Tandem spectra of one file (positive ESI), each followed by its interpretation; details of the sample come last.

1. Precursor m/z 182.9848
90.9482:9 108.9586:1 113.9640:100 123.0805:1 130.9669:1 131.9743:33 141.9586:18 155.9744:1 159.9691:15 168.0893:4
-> Likely inorganic or metal-containing ion. It comes off at 0.5 min.

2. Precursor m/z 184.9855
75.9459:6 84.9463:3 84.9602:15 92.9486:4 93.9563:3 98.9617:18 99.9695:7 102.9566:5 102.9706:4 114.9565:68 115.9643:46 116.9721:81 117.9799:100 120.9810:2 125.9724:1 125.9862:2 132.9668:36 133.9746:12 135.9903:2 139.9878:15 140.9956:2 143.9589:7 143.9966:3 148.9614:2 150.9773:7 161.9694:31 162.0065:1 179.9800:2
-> Likely inorganic or metal-containing ion. It comes off at 0.5 min.

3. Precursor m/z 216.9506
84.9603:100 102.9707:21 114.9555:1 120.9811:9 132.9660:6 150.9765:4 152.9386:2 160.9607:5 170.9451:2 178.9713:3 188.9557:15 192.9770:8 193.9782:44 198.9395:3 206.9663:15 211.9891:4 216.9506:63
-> Likely inorganic or metal-containing ion. It comes off at 0.5 min.

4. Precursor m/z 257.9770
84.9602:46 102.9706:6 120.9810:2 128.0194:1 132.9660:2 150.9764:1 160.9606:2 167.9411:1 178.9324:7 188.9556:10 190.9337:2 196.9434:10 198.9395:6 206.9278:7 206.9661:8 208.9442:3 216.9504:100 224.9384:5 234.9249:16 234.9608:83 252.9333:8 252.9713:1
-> Likely inorganic or metal-containing ion. It comes off at 0.5 min.

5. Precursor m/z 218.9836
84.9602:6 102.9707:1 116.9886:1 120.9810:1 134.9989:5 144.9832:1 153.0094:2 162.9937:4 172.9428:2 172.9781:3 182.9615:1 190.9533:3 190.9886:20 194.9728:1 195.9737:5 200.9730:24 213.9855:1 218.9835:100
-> Likely inorganic or metal-containing ion. It comes off at 0.5 min.

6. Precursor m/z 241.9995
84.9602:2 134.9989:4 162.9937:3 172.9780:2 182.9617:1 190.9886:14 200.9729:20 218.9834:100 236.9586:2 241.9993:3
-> Likely inorganic or metal-containing ion. It comes off at 0.5 min.

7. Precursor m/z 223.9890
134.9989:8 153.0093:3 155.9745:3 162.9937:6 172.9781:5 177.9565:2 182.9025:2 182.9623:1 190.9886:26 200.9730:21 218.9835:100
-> Likely metal adduct ion. It comes off at 0.6 min.

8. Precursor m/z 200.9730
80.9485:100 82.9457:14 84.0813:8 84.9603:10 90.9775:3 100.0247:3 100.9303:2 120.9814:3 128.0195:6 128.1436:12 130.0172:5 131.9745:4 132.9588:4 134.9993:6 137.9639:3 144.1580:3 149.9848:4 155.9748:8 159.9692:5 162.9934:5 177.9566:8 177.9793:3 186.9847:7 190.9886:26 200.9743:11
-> Reads as calcium adduct ion (CaC8H3NO3+). This scan alone may not settle the call. It comes off at 0.6 min.

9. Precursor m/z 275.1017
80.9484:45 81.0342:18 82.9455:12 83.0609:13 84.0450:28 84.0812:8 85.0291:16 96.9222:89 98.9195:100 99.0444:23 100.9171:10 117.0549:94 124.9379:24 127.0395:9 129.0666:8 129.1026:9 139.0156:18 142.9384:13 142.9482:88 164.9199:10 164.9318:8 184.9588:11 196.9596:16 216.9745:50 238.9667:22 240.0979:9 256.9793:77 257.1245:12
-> By mass alone: 129.1026 C6H13N2O+, 127.0395 C6H7O3+, 117.0549 C5H9O3+, 99.0444 C5H7O2+, 84.0812 C5H10N+, 84.0450 C4H6NO+, 83.0609 C4H7N2+. It comes off at 0.6 min.

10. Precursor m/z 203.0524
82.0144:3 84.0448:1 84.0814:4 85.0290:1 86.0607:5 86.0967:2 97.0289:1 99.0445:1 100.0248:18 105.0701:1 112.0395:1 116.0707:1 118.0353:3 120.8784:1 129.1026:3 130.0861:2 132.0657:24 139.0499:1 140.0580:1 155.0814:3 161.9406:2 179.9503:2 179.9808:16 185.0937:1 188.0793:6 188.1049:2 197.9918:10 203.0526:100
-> By mass alone: 112.0395 C5H6NO2+, 84.0448 C4H6NO+. It comes off at 0.6 min.

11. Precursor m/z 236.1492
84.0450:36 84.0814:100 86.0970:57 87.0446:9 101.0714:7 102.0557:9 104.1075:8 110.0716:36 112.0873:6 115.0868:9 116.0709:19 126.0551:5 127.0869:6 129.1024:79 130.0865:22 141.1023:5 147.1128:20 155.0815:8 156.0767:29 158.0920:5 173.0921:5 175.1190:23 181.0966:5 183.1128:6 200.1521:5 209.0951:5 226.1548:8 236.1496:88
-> By mass alone: 130.0865 C6H12NO2+, 129.1024 C6H13N2O+, 127.0869 C6H11N2O+, 116.0709 C5H10NO2+, 115.0868 C5H11N2O+, 112.0873 C5H10N3+, 110.0716 C5H8N3+, 104.1075 C5H14NO+, 101.0714 C4H9N2O+, 87.0446 C4H7O2+, 86.0970 C5H12N+, 84.0814 C5H10N+. It comes off at 0.6 min.

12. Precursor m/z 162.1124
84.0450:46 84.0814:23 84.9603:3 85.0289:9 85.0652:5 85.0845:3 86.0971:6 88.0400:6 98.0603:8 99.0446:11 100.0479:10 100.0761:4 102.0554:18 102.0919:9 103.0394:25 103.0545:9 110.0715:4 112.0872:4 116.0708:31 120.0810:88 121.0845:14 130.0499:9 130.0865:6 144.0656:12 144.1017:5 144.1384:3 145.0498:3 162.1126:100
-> Composition C7H16NO3+; not identified further. It comes off at 0.6 min.
Peak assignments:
- m/z 84.0450 C4H6NO+ (C3H10O2 lost)
- m/z 84.0814 C5H10N+ (C2H6O3 lost)
- m/z 85.0289 C4H5O2+ (C3H11NO lost)
- m/z 85.0652 C5H9O+ (C2H7NO2 lost)
- m/z 86.0971 C5H12N+ (C2H4O3 lost)
- m/z 88.0400 C3H6NO2+ (C4H10O lost)
- m/z 98.0603 C5H8NO+ (C2H8O2 lost)
- m/z 99.0446 C5H7O2+ (C2H9NO lost)
- m/z 100.0761 C5H10NO+ (C2H6O2 lost)
- m/z 102.0554 C4H8NO2+ (C3H8O lost)
- m/z 102.0919 C5H12NO+ (C2H4O2 lost)
- m/z 103.0394 C4H7O3+ (C3H9N lost)
- m/z 116.0708 C5H10NO2+ (C2H6O lost)
- m/z 130.0865 C6H12NO2+ (CH4O lost)
- m/z 144.1017 C7H14NO2+ (H2O lost)
- m/z 162.1126 C7H16NO3+ precursor

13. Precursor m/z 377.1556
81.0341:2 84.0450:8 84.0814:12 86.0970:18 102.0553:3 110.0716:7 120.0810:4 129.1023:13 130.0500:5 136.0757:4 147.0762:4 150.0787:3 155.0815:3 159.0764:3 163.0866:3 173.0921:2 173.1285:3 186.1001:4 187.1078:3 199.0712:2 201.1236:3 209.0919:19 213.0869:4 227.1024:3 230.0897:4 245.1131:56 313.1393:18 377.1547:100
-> Precursor loses CH2O2 + H2O to 313.1393, C5H8O4 to 245.1131. Ranked ion formulas (unconfirmed): C15H25N2O9+, score 0.56. The first would be C15H24N2O9 as [M+H]+. If C15H25N2O9+: main product ions: 313.1393 C14H21N2O6+, 245.1131 C10H17N2O5+, 227.1024 C10H15N2O4+, 213.0869 C9H13N2O4+, 209.0919 C10H13N2O3+, 201.1236 C9H17N2O3+, 199.0712 C8H11N2O4+, 187.1078 C8H15N2O3+, 173.1285 C8H17N2O2+, 163.0866 C9H11N2O+, 159.0764 C6H11N2O3+, 155.0815 C7H11N2O2+, 147.0762 C5H11N2O3+, 136.0757 C8H10NO+, 130.0500 C5H8NO3+, 129.1023 C6H13N2O+, 120.0810 C8H10N+, 102.0553 C4H8NO2+, 86.0970 C5H12N+, 84.0814 C5H10N+, 84.0450 C4H6NO+, 81.0341 C5H5O+. It comes off at 0.6 min.

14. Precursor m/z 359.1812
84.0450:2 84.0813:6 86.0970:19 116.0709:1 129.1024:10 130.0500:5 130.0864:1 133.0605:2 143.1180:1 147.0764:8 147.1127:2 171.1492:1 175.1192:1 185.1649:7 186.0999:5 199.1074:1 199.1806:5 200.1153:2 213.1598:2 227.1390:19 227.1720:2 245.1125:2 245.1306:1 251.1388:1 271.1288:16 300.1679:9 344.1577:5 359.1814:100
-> Precursor loses C5H8O4 to 227.1390. Ranked ion formulas (unconfirmed): C16H27N2O7+, score 0.64. The first would be C16H26N2O7 as [M+H]+. If C16H27N2O7+: main product ions: 271.1288 C12H19N2O5+, 251.1388 C13H19N2O3+, 245.1125 C10H17N2O5+, 227.1390 C11H19N2O3+, 213.1598 C11H21N2O2+, 199.1806 C11H23N2O+, 199.1074 C9H15N2O3+, 185.1649 C10H21N2O+, 171.1492 C9H19N2O+, 147.1127 C6H15N2O2+, 147.0764 C5H11N2O3+, 143.1180 C7H15N2O+, 133.0605 C4H9N2O3+, 130.0864 C6H12NO2+, 130.0500 C5H8NO3+, 129.1024 C6H13N2O+, 116.0709 C5H10NO2+, 86.0970 C5H12N+, 84.0813 C5H10N+, 84.0450 C4H6NO+. It comes off at 0.7 min.

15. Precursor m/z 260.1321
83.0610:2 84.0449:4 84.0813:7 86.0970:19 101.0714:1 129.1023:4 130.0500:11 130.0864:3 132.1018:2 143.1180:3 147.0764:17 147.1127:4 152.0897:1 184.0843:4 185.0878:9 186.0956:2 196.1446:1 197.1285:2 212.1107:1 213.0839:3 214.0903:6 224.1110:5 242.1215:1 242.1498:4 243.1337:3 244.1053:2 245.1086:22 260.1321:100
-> C11H19N2O5+; most likely C11H18N2O5 as [M+H]+. No structure assigned. The selected precursor is its M+1 isotope peak. It comes off at 0.8 min.

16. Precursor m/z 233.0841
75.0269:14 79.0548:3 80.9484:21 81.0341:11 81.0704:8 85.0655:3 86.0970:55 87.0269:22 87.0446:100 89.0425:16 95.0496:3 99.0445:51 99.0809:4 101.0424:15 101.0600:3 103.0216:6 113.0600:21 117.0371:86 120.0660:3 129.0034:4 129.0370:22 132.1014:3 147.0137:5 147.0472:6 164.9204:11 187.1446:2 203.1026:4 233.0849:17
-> Precursor loses C5H8O4 to 101.0424, C6H10O4 to 87.0269. By mass alone: 113.0600 C6H9O2+, 99.0445 C5H7O2+, 87.0446 C4H7O2+, 81.0704 C6H9+, 81.0341 C5H5O+. It comes off at 0.8 min.

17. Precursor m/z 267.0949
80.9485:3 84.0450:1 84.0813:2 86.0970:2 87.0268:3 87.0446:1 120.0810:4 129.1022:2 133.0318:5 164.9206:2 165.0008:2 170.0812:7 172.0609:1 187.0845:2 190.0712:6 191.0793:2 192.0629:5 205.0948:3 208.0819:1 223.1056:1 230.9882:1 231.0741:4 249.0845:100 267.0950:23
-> Tentative composition C10H16N2NaO5+. It comes off at 0.8 min.
Peak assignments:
- m/z 170.0812 C8H12NO3+ (C2H4NNaO2 lost)
- m/z 190.0712 C7H12NO5+ (C3H4NNa lost)
- m/z 192.0629 C8H11NNaO3+ (C2H5NO2 lost)
- m/z 249.0845 C10H14N2NaO4+ (H2O lost)
- m/z 267.0950 C10H16N2NaO5+ precursor
Ranked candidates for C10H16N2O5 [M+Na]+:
- Palythine, COC1=C(NCC(=O)O)CC(O)(CO)CC1=N: 0.16
- other: 0.84

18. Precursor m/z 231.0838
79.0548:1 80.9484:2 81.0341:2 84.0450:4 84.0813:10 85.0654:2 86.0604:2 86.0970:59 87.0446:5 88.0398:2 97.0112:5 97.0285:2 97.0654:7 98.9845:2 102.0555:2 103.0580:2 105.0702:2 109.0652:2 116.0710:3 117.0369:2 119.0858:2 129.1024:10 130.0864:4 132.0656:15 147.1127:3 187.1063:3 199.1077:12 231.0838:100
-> By mass alone: 87.0446 C4H7O2+, 84.0813 C5H10N+, 84.0450 C4H6NO+. It comes off at 0.8 min.

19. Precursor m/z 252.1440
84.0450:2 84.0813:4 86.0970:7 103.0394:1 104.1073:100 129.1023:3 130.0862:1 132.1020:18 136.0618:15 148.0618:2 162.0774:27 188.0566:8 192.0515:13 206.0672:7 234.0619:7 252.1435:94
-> C10H22NO6+; most likely C10H22NO6 as [M]+. No structure assigned. This scan alone may not settle the call. It comes off at 0.8 min.
Peak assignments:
- m/z 84.0813 C5H10N+
- m/z 86.0970 C5H12N+
- m/z 104.1073 C5H14NO+
- m/z 132.1020 C6H14NO2+
- m/z 252.1435 C10H22NO6+ precursor
Ranked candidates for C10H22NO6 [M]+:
- C[N+](C)(C)CCOC(=O)C(O)C(O)C(O)CO (in silico): 0.14
- other: 0.86

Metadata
Source given for the study: environmental samples
MS platform: Q Exactive
This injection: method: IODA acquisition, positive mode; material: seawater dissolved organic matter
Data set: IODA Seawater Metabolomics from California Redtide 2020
